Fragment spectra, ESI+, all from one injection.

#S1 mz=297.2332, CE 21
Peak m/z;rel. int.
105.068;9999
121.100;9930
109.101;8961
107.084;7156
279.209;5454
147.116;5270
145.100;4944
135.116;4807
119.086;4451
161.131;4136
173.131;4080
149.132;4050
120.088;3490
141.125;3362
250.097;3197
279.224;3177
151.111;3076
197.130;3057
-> Fragments with one fitting formula: 147.116 C11H15+, 145.100 C11H13+, 135.116 C10H15+, 121.100 C9H13+, 109.101 C8H13+. Formula: undetermined. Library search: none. Retention time: 483 s.

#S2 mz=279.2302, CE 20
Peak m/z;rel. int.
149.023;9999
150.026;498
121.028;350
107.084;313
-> Tentative composition C18H31O2+. The call may need more than this one scan. Much of the strong signal is not assigned to this ion. The spectrum may be mixed. Retention time: 461 s.

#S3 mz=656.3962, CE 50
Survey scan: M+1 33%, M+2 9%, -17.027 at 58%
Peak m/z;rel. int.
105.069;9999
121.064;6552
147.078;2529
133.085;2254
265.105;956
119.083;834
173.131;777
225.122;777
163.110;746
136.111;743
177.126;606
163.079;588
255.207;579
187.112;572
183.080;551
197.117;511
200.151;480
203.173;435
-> Fragments with one fitting formula: 173.131 C13H17+, 136.111 C9H14N+, 105.069 C8H9+. Formula: undetermined. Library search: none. Retention time: 483 s.

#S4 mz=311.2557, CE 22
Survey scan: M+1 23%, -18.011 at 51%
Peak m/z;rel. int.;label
107.084;9999;C8H11+
109.101;9926;C8H13+
105.069;8066;C8H9+
131.084;6523;
121.100;5590;C9H13+ (C10H22O3 lost)
123.116;4936;C9H15+ (C10H20O3 lost)
137.132;4731;C10H17+ (C9H18O3 lost)
139.110;4694;
133.100;4099;C10H13+ (C9H22O3 lost)
149.023;4018;
193.157;3796;C13H21O+ (C6H14O2 lost)
197.059;3657;
243.207;3549;
135.114;2763;
113.060;2319;
275.195;2145;
135.078;2093;
109.063;2008;C7H9O+
-> Tentative composition C19H35O3+. Retention time: 467 s.
Chance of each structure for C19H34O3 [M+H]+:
- S-Methoprene, COC(C)(C)CCCC(C)CC=CC(C)=CC(=O)OC(C)C, p=0.25
- other, p=0.75

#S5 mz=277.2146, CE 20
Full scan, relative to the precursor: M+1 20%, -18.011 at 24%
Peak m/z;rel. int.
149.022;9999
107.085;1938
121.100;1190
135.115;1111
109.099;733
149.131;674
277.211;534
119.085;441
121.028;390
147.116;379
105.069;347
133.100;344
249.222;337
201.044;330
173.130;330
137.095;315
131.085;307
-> Tentative composition C18H29O2+. Much of the strong signal is not assigned to this ion. Retention time: 478 s.

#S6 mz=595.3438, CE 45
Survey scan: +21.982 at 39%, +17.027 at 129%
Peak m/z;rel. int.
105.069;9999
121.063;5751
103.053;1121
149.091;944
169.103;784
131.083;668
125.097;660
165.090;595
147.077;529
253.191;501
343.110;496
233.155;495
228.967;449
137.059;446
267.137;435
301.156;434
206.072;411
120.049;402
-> Fragments with one fitting formula: 149.091 C5H13N2O3+, 105.069 C8H9+, 103.053 C8H7+. Formula: undetermined. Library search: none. Retention time: 479 s.

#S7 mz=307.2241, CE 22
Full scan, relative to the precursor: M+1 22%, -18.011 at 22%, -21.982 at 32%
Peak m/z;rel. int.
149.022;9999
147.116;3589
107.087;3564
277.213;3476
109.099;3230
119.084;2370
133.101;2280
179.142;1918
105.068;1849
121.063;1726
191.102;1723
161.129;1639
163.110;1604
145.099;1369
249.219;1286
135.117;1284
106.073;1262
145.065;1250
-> Neutral losses: CH2O to 277.213. Fragments with one fitting formula: 147.116 C11H15+. Formula: undetermined. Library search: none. Retention time: 483 s.

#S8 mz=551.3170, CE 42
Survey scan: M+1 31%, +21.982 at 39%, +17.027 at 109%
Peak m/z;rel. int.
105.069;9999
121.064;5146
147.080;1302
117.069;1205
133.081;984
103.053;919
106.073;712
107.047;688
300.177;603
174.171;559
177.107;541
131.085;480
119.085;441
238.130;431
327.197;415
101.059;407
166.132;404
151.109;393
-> Fragments with one fitting formula: 174.171 C7H20N5+, 121.064 C8H9O+, 117.069 C9H9+, 105.069 C8H9+, 103.053 C8H7+. Formula: undetermined. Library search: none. Retention time: 469 s.

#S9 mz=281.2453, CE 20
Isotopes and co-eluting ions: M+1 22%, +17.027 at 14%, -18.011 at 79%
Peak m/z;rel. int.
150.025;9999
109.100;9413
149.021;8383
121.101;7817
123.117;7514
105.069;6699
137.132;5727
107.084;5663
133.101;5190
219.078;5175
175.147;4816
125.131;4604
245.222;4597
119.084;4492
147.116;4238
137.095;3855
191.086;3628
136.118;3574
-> Tentative composition C18H33O2+. The call may need more than this one scan. Retention time: 493 s.

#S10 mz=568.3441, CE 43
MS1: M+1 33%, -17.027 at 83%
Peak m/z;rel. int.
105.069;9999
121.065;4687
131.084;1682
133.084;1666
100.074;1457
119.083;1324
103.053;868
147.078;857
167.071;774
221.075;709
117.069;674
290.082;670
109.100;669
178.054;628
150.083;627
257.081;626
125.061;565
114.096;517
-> Fragments with one fitting formula: 121.065 C8H9O+, 117.069 C9H9+, 109.100 C8H13+, 105.069 C8H9+, 103.053 C8H7+. Formula: undetermined. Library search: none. Retention time: 479 s.

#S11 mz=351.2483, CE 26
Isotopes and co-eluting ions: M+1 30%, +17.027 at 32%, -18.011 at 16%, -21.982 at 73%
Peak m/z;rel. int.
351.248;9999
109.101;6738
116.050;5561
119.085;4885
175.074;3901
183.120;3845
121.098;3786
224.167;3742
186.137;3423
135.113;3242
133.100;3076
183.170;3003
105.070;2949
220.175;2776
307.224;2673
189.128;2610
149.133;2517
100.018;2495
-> Fragments with one fitting formula: 133.100 C10H13+, 119.085 C9H11+, 109.101 C8H13+, 105.070 C8H9+. Formula: undetermined. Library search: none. Retention time: 493 s.

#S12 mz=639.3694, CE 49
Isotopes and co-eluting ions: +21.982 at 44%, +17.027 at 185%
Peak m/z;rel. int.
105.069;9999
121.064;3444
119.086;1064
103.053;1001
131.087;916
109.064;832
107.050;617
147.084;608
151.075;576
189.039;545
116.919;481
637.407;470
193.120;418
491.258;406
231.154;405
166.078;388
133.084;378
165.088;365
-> Fragments with one fitting formula: 109.064 C7H9O+, 105.069 C8H9+, 103.053 C8H7+. Formula: undetermined. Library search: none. Retention time: 490 s.

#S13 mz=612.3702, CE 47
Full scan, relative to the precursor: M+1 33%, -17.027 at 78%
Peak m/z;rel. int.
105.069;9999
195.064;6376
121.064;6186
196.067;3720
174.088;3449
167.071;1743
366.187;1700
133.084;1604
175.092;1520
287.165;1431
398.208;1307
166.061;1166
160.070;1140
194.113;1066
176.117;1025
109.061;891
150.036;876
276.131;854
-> Fragments with one fitting formula: 105.069 C8H9+. Formula: undetermined. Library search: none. Retention time: 478 s.

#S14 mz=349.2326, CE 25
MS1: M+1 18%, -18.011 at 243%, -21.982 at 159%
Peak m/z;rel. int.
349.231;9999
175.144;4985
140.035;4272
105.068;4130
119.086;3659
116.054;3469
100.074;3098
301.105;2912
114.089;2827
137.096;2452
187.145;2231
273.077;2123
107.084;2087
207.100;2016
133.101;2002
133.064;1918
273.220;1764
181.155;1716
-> Tentative composition C19H34NaO4+. Another ion of the same compound would help confirm this. Retention time: 490 s.

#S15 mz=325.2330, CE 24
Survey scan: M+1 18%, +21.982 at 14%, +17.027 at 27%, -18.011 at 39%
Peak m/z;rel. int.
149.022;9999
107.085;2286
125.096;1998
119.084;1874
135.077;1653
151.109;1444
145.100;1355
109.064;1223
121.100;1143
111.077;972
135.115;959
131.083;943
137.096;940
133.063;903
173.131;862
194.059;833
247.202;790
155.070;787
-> Fragments with one fitting formula: 121.100 C9H13+, 109.064 C7H9O+, 107.085 C8H11+. Formula: undetermined. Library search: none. Retention time: 459 s.

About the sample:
Organism: Homo sapiens
MS platform: Agilent 6550 QTOF
Sample metadata: clinical group: unexplained infertility; method: RPLC positive mode; material: follicular fluid; fertility status: UI; sample source: Follicular fluid
Data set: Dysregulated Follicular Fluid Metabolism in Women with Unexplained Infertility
